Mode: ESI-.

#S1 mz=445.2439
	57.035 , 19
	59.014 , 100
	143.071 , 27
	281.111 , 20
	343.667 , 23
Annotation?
Tentative composition C22H37O9-. A better scan would help confirm this. (p = 0.89) The spectrum may be mixed. Elutes at 14.5 min. CE 30.
Assigned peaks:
- 57.035 = C3H5O-
- 59.014 = C2H3O2-
- 143.071 = C7H11O3-

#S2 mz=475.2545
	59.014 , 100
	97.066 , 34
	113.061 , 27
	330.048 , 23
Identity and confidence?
Tentative composition C23H39O10-. (p = 0.72) The spectrum may be mixed. Elutes at 14.5 min. CE 30.
Assigned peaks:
- 59.014 = C2H3O2-
- 97.066 = C6H9O-
- 113.061 = C6H9O2-

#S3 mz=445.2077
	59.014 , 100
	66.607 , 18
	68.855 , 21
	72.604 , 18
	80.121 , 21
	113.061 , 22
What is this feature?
Tentative composition C21H33O10-. (p = 0.79) The spectrum may be mixed. Elutes at 14.5 min. CE 30.
Assigned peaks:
- 59.014 = C2H3O2-
- 113.061 = C6H9O2-

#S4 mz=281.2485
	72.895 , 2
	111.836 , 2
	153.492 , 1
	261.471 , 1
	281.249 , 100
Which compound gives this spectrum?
Composition C18H33O2-; not identified further. Possibly formed in the source. Elutes at 14.5 min. CE 30.

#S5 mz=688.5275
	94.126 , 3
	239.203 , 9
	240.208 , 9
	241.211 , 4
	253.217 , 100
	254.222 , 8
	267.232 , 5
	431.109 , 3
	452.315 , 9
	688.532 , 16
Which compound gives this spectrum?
C38H75NO7P-; most likely C38H76NO7P as [M-H]-. No structure assigned. Class: Glycerophospholipids. (p = 0.98). Elutes at 14.5 min. CE 30.
Assigned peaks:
- 239.203 = C15H27O2-
- 253.217 = C16H29O2-
- 452.315 = C22H47NO6P-
- 688.532 = C38H75NO7P- precursor

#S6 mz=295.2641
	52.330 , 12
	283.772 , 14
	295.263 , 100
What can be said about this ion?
Tentative composition C19H35O2-. A better scan would help confirm this. The spectrum may be mixed. Elutes at 14.5 min. CE 30.

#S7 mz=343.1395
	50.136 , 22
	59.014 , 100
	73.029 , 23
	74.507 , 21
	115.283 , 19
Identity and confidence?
Tentative composition C16H23O8-. A better scan would help confirm this. (p = 0.88) The spectrum may be mixed. Elutes at 14.5 min. CE 30.
Assigned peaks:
- 59.014 = C2H3O2-
- 73.029 = C3H5O2-

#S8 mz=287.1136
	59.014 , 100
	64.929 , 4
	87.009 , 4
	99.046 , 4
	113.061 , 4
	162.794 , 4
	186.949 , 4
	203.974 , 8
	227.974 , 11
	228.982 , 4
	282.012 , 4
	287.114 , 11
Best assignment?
Tentative composition C13H19O7-. (p = 0.56) The spectrum may be mixed. Elutes at 14.5 min. CE 30.
Assigned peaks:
- 59.014 = C2H3O2-
- 113.061 = C6H9O2-
- 287.114 = C13H19O7- precursor

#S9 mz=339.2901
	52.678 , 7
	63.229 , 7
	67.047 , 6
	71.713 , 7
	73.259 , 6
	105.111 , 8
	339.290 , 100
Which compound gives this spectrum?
Tentative composition C21H39O3-. A better scan would help confirm this. The spectrum may be mixed. Elutes at 14.5 min. CE 30.

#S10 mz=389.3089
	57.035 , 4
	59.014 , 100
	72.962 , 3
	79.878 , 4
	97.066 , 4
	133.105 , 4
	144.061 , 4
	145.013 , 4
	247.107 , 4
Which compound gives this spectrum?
Ranked ion formulas (unconfirmed): C22H45O3S- 0.55. The first would be C22H46O3S as [M-H]-. If C22H45O3S-: fragments: 97.066 C6H9O-, 59.014 C2H3O2-, 57.035 C3H5O-. The spectrum may be mixed. Elutes at 14.5 min. CE 30.

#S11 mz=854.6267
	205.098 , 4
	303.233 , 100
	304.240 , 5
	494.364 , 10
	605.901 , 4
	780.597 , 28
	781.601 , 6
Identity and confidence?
Probably PC O-38:4, C46H86NO7P, as [M+CH3COO]-. (p = 0.70). Elutes at 14.5 min. CE 30.
Assigned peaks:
- 303.233 = C20H31O2-

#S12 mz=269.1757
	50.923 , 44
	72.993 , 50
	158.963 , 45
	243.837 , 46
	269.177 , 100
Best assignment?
Tentative composition C15H25O4-. The spectrum may be mixed. Elutes at 14.5 min. CE 30.

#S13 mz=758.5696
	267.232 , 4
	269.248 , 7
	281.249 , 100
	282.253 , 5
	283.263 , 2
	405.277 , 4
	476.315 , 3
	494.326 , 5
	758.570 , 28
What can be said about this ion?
C42H81NO8P-; most likely C42H82NO8P as [M-H]-. No structure assigned. Class: Glycerophospholipids. (p = 0.98). Elutes at 14.5 min. CE 30.
Assigned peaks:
- 269.248 = C17H33O2-
- 281.249 = C18H33O2-
- 494.326 = C24H49NO7P-
- 758.570 = C42H81NO8P- precursor

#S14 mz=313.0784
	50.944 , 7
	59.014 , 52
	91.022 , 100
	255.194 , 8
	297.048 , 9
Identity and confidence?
Ranked ion formulas (unconfirmed): C11H21O6S2- 0.82. The first would be C11H22O6S2 as [M-H]-. If C11H21O6S2-: main product ions: 297.048 C10H17O6S2-, 91.022 C3H7OS-, 59.014 C2H3O2-. The spectrum may be mixed. Elutes at 14.5 min. CE 30.

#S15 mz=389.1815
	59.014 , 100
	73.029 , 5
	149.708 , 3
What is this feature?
Composition C18H29O9-; not identified further. (p = 0.97) The spectrum may be mixed. Elutes at 14.5 min. CE 30.
Assigned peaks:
- 59.014 = C2H3O2-
- 73.029 = C3H5O2-

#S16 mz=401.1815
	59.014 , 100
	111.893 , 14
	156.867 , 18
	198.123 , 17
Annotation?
Tentative composition C19H29O9-. A better scan would help confirm this. (p = 0.88) The spectrum may be mixed. Elutes at 14.5 min. CE 30.
Assigned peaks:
- 59.014 = C2H3O2-

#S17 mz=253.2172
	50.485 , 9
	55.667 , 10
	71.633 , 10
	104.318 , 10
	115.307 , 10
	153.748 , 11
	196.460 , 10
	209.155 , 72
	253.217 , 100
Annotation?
C16H29O2-; most likely C16H30O2 as [M-H]-. No structure assigned. A better scan would help confirm this. (p = 0.72) The spectrum may be mixed. Elutes at 14.5 min. CE 30.
Assigned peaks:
- 209.155 = C13H21O2-
- 253.217 = C16H29O2- precursor

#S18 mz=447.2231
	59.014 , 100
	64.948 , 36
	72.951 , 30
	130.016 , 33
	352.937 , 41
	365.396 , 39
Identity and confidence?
Tentative composition C21H35O10-. Much of the strong signal is not assigned to this ion. Elutes at 14.5 min. CE 30.

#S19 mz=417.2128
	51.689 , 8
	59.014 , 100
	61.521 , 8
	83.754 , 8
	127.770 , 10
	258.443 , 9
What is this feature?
Composition C20H33O9-; not identified further. A better scan would help confirm this. (p = 0.95) The spectrum may be mixed. Elutes at 14.5 min. CE 30.
Assigned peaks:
- 59.014 = C2H3O2-

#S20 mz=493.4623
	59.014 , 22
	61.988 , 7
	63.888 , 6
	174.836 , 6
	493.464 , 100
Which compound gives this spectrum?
Tentative composition C32H61O3-. (p = 0.84) The spectrum may be mixed. Elutes at 14.5 min. CE 30.
Assigned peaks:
- 59.014 = C2H3O2-
- 493.464 = C32H61O3- precursor

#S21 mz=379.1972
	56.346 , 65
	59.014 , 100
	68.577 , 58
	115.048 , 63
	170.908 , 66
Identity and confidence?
Tentative composition C17H31O9-. A better scan would help confirm this. Much of the strong signal is not assigned to this ion. Elutes at 14.5 min. CE 30.

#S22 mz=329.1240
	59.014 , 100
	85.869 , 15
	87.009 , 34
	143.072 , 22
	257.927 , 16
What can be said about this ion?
Composition C15H21O8-; not identified further. A better scan would help confirm this. (p = 0.91) The spectrum may be mixed. Elutes at 14.5 min. CE 30.
Assigned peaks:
- 59.014 = C2H3O2-
- 87.009 = C3H3O3-
- 143.072 = C7H11O3-

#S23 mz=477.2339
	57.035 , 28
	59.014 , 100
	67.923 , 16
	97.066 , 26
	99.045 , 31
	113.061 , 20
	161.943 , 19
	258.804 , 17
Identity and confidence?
Tentative composition C22H37O11-. (p = 0.86) The spectrum may be mixed. Elutes at 14.5 min. CE 30.
Assigned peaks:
- 57.035 = C3H5O-
- 59.014 = C2H3O2-
- 97.066 = C6H9O-
- 99.045 = C5H7O2-
- 113.061 = C6H9O2-

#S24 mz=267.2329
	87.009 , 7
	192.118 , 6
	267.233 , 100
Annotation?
Tentative composition C17H31O2-. This ion alone may not settle the call. Elutes at 14.5 min. CE 30.

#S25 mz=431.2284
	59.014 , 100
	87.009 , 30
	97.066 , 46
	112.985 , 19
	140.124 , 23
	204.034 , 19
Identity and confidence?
Tentative composition C21H35O9-. (p = 0.87) The spectrum may be mixed. Elutes at 14.5 min. CE 30.
Assigned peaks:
- 59.014 = C2H3O2-
- 87.009 = C3H3O3-
- 97.066 = C6H9O-

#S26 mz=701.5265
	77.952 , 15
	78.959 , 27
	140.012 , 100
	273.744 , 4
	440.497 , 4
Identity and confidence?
Tentative composition C43H71O7-. What was isolated is the M+2 isotope of that ion. (p = 0.68). Elutes at 14.5 min. CE 30.

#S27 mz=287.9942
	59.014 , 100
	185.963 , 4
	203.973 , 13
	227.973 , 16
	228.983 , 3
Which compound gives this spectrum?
Losses from the precursor: C2H4O2 to 227.973. Ranked ion formulas (unconfirmed): C8H8N3O5P2- 0.60. The first would be C8H9N3O5P2 as [M-H]-. If C8H8N3O5P2-: fragment formulas: 227.973 C6H4N3O3P2-, 203.973 C4H4N3O3P2-, 59.014 C2H3O2-. Elutes at 14.5 min. CE 30.

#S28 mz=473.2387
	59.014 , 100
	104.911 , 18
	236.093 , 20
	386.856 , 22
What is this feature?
Tentative composition C23H37O10-. (p = 0.60) The spectrum may be mixed. Elutes at 14.5 min. CE 30.
Assigned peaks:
- 59.014 = C2H3O2-

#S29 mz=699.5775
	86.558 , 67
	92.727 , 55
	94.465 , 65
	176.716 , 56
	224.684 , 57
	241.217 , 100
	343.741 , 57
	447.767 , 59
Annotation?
Likely inorganic or metal-containing ion. A better scan would help confirm this. (p = 0.78) The spectrum may be mixed. Elutes at 14.5 min. CE 30.

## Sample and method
Organism: Caenorhabditis elegans
Acquired on: Thermo Orbitrap ID-X Tribrid
Time: day 1 adult
Medium: NGM plates with OP50, 51 mM NaCl
Genotype: wild type
Method: negative mode lipidomics, C18
Material: whole worms (day 1 adults)
This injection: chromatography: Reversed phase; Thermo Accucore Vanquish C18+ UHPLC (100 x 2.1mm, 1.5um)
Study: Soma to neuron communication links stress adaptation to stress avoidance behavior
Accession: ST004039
